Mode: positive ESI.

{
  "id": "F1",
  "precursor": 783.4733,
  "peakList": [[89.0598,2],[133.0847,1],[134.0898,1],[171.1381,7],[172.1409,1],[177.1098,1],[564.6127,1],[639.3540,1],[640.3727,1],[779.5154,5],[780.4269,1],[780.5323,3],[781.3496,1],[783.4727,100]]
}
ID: Tentative composition C36H72NaO16+. RT = 302 s

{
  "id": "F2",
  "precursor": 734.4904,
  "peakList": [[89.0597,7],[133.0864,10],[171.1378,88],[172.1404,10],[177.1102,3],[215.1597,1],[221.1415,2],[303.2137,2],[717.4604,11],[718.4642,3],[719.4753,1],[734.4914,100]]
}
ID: Likely CCCCCCCC(=O)OCCOCCOCCOCCOCCOCCOCCOCCOCCOCCOCCOCCOCCO (C34H68O15, [M+NH4]+). RT = 302 s.
Annotated peaks: 89.0597 C4H9O2+ | 133.0864 C6H13O3+ | 171.1378 C10H19O2+ | 717.4604 C34H69O15+ (NH3 lost) | 734.4914 C34H72NO15+ (precursor)
Chance of each structure for C34H68O15 [M+NH4]+: CCCCCCCC(=O)OCCOCCOCCOCCOCCOCCOCCOCCOCCOCCOCCOCCOCCO, p=74% | CCCCC(CC)C(=O)OCCOCCOCCOCCOCCOCCOCCOCCOCCOCCOCCOCCOCCO, p=4% | none of these, p=22%

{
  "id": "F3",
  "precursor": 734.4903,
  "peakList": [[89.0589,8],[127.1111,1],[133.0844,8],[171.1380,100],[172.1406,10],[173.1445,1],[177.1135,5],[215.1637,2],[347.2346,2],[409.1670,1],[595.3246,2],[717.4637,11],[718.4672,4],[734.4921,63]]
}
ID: Likely CCCCCCCC(=O)OCCOCCOCCOCCOCCOCCOCCOCCOCCOCCOCCOCCOCCO (C34H68O15, [M+NH4]+). Class: Fatty Acyls. RT = 301 s.
Annotated peaks: 89.0589 C4H9O2+ | 171.1380 C10H19O2+ | 717.4637 C34H69O15+ (NH3 lost) | 734.4921 C34H72NO15+ (precursor)
Chance of each structure for C34H68O15 [M+NH4]+: CCCCCCCC(=O)OCCOCCOCCOCCOCCOCCOCCOCCOCCOCCOCCOCCOCCO, p=74% | CCCCC(CC)C(=O)OCCOCCOCCOCCOCCOCCOCCOCCOCCOCCOCCOCCOCCO, p=4% | none of these, p=22%

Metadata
Organism: Homo sapiens
MS platform: maXis impact HD
Study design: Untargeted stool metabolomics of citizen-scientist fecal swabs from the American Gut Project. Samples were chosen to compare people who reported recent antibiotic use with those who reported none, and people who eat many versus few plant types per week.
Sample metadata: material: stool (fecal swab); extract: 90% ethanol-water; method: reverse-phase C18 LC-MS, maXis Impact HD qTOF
Dataset: American Gut Phase 1 - Metabolomics
